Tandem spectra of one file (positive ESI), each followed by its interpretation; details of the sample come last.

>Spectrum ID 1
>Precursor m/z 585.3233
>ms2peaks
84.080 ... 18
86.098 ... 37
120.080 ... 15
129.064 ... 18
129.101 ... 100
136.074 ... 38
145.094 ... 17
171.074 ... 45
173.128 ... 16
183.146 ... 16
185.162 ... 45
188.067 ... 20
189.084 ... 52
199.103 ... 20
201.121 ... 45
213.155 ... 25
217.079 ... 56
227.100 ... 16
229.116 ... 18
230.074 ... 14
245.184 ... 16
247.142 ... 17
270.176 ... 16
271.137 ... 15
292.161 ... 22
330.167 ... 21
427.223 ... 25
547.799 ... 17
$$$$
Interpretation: Fragments with one fitting formula: 86.098 C5H12N+, 84.080 C5H10N+. Possible markers: 86.098 (leucine or isoleucine immonium), 84.080 (lysine or pipecolate immonium). It comes off at 325 s.

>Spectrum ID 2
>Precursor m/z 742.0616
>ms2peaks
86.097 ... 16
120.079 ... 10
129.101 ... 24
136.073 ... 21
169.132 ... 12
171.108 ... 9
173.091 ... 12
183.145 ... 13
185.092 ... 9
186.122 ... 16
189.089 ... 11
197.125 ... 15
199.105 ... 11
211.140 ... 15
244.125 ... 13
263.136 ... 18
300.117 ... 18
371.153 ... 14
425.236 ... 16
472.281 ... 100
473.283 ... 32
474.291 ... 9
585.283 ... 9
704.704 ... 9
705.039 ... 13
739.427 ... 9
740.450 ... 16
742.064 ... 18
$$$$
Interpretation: Fragments with one fitting formula: 86.097 C5H12N+. Possible markers: 86.097 (leucine or isoleucine immonium). It comes off at 326 s.

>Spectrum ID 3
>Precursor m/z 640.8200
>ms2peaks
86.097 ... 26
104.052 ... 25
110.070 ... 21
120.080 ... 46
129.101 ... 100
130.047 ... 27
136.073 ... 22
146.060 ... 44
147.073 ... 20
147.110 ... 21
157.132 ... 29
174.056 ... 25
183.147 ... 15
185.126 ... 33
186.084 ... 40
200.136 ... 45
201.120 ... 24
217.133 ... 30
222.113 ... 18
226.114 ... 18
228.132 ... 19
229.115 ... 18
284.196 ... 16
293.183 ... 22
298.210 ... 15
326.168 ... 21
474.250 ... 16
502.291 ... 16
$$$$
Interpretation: Fragments with one fitting formula: 86.097 C5H12N+. Possible markers: 86.097 (leucine or isoleucine immonium). It comes off at 327 s.

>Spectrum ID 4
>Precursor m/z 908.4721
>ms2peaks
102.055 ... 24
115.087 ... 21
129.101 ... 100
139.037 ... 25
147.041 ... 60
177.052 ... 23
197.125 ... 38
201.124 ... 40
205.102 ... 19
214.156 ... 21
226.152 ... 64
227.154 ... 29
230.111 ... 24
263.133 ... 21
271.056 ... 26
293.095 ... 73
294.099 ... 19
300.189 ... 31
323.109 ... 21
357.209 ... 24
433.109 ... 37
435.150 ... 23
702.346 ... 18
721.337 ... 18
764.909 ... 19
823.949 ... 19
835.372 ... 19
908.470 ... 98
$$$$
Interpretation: Fragments with one fitting formula: 115.087 C5H11N2O+, 102.055 C4H8NO2+. It comes off at 329 s.

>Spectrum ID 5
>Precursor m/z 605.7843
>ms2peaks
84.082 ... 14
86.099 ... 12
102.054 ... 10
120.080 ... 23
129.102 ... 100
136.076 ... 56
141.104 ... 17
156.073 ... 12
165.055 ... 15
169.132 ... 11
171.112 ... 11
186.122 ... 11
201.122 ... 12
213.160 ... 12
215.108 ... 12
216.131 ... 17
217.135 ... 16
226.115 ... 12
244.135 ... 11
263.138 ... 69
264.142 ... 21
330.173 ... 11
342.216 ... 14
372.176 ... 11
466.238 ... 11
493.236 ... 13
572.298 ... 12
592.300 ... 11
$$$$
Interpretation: Fragments with one fitting formula: 141.104 C7H13N2O+, 102.054 C4H8NO2+, 84.082 C5H10N+. It comes off at 334 s.

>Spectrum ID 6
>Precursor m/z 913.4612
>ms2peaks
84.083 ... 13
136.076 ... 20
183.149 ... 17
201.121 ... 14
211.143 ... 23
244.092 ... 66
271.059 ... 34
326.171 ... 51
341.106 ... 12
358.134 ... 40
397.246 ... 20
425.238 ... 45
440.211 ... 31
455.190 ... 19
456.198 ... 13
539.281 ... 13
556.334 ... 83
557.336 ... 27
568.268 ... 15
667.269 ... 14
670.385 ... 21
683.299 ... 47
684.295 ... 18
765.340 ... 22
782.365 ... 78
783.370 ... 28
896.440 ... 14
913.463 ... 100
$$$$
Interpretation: Mass differences fit NH3 to 896.440. It comes off at 335 s.

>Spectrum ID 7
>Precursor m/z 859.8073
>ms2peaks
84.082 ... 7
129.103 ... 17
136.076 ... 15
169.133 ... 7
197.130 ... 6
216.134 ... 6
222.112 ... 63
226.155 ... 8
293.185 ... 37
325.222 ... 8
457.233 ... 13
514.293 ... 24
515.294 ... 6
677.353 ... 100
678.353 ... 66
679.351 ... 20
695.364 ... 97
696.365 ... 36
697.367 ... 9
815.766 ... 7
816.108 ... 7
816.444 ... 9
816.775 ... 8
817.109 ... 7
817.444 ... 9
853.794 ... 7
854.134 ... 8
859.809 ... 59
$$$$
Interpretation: Fragments with one fitting formula: 84.082 C5H10N+. It comes off at 343 s.

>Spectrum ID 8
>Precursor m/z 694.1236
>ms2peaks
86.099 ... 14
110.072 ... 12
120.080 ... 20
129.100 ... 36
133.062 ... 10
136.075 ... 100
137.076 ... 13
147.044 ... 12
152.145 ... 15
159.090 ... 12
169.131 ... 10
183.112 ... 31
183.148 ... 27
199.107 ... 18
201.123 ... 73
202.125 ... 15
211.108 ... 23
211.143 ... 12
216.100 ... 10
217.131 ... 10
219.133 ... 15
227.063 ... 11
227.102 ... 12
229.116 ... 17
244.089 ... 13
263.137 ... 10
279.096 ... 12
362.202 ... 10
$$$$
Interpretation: Fragments with one fitting formula: 152.145 C10H18N+. It comes off at 345 s.

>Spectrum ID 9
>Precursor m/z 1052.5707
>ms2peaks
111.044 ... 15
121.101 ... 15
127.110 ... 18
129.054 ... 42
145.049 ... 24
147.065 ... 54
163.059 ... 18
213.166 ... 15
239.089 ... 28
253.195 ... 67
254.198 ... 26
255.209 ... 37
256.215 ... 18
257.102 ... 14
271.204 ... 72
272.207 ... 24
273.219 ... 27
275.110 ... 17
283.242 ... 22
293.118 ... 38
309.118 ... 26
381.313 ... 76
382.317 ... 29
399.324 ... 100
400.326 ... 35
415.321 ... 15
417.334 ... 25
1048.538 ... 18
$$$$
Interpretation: Best ion formula, uncertain: C51H87O22+. The selected precursor is its M+1 isotope peak. It comes off at 354 s.

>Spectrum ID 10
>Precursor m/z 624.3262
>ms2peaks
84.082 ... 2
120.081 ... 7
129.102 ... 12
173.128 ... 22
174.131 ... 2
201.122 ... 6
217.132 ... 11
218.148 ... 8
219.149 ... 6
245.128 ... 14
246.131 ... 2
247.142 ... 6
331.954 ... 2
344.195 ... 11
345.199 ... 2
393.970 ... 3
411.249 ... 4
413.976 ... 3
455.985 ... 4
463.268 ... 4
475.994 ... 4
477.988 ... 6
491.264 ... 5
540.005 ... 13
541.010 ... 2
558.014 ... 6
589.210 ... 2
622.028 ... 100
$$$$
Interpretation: Best ion formula, uncertain: C28H50NO14+. This spectrum alone may not be enough to confirm it. Some main peaks are unassigned, so the spectrum may be mixed. It comes off at 360 s.

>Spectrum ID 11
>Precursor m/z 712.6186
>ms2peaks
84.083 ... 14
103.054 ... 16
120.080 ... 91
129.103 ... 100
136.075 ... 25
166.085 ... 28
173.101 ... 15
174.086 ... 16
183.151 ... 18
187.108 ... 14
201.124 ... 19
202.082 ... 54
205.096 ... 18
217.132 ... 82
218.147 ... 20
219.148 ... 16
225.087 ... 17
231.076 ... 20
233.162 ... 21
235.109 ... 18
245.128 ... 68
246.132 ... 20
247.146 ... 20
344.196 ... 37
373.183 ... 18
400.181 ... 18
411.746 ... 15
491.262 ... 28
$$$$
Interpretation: Fragments with one fitting formula: 174.086 C6H12N3O3+. It comes off at 360 s.

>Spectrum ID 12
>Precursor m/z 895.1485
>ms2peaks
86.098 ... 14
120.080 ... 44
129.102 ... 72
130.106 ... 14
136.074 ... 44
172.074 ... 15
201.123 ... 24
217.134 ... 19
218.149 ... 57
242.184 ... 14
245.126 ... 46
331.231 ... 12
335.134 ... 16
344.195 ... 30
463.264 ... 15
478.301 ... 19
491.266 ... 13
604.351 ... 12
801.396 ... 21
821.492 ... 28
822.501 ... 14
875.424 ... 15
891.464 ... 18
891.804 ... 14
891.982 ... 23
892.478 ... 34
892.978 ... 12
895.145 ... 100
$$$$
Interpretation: Fragments with one fitting formula: 86.098 C5H12N+. Possible markers: 86.098 (leucine or isoleucine immonium). It comes off at 361 s.

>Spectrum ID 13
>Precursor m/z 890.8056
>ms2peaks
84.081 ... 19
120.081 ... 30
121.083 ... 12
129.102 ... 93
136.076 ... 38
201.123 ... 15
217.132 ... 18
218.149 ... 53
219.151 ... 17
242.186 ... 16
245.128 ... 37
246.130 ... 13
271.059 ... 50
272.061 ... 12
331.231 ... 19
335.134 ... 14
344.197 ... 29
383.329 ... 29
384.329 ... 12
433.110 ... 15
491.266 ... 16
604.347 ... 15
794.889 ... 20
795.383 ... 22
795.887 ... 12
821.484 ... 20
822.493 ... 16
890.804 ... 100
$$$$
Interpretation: Fragments with one fitting formula: 120.081 C8H10N+, 84.081 C5H10N+. Possible markers: 120.081 (phenylalanine immonium), 84.081 (lysine or pipecolate immonium). It comes off at 365 s.

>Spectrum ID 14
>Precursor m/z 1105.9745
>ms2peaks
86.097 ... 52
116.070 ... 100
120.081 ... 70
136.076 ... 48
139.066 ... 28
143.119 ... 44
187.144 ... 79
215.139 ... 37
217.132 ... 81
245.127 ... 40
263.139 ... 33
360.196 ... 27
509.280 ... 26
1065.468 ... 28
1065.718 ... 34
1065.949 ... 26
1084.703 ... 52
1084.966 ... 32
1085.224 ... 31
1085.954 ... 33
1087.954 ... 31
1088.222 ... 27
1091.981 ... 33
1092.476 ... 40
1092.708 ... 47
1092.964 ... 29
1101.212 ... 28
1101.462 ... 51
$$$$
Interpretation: Fragments with one fitting formula: 143.119 C7H15N2O+, 116.070 C5H10NO2+, 86.097 C5H12N+. Possible markers: 86.097 (leucine or isoleucine immonium). It comes off at 373 s.

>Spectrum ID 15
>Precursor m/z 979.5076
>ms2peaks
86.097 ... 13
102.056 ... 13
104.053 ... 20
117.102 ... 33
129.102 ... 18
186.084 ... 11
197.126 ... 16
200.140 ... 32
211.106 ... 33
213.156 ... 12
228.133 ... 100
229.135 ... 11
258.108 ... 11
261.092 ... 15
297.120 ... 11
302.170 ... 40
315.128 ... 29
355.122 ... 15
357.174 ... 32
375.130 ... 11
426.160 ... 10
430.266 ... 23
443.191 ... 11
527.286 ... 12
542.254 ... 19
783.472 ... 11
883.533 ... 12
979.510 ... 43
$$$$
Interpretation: Fragments with one fitting formula: 117.102 C5H13N2O+, 102.056 C4H8NO2+, 86.097 C5H12N+. It comes off at 378 s.

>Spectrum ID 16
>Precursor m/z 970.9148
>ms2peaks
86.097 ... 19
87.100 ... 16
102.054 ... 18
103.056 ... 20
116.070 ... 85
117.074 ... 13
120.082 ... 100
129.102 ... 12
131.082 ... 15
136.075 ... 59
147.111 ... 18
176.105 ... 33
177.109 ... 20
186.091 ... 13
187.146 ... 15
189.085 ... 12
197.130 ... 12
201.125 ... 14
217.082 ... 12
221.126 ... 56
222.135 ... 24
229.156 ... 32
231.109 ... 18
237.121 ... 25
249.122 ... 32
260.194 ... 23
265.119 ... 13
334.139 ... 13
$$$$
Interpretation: Fragments with one fitting formula: 116.070 C5H10NO2+, 102.054 C4H8NO2+, 86.097 C5H12N+. Possible markers: 86.097 (leucine or isoleucine immonium). It comes off at 410 s.

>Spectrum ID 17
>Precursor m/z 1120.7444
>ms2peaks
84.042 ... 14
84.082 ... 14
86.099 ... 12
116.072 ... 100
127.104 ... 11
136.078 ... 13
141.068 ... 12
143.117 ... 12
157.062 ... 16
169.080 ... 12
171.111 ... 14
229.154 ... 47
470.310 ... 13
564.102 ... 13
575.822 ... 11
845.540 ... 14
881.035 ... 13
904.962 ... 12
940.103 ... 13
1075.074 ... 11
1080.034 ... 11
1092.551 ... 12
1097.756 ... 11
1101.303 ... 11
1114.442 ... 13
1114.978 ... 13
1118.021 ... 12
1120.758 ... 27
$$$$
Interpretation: Fragments with one fitting formula: 116.072 C5H10NO2+, 84.082 C5H10N+. It comes off at 420 s.

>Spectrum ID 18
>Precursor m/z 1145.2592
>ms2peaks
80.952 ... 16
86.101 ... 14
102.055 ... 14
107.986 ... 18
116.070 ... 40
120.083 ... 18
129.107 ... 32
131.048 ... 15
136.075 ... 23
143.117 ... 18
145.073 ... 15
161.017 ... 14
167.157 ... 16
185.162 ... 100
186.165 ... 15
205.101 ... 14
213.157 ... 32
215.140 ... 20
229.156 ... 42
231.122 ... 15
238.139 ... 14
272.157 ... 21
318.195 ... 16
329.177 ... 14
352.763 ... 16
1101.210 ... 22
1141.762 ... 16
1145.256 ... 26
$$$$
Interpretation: Fragments with one fitting formula: 116.070 C5H10NO2+, 102.055 C4H8NO2+. It comes off at 422 s.

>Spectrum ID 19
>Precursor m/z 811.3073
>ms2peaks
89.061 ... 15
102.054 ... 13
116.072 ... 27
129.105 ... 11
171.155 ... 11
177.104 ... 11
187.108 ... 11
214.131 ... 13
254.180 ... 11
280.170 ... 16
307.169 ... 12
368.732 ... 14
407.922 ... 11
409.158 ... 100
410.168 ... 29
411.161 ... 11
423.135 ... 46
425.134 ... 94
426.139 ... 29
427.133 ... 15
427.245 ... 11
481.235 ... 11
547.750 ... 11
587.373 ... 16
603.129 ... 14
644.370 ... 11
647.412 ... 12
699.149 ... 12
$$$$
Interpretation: Fragments with one fitting formula: 116.072 C5H10NO2+, 102.054 C4H8NO2+, 89.061 C4H9O2+. It comes off at 451 s.

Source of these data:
Source: Solanum tuberosum
Mass spectrometer: maXis Impact
Study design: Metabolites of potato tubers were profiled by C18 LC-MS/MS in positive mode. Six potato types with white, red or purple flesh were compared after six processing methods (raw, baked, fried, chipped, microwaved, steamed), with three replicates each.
Material: potato tuber
Method: C18 reversed-phase, positive polarity, maXis Impact
Flesh color: Red
Strain: Mountain Rose
Treatment: Baked
Dataset: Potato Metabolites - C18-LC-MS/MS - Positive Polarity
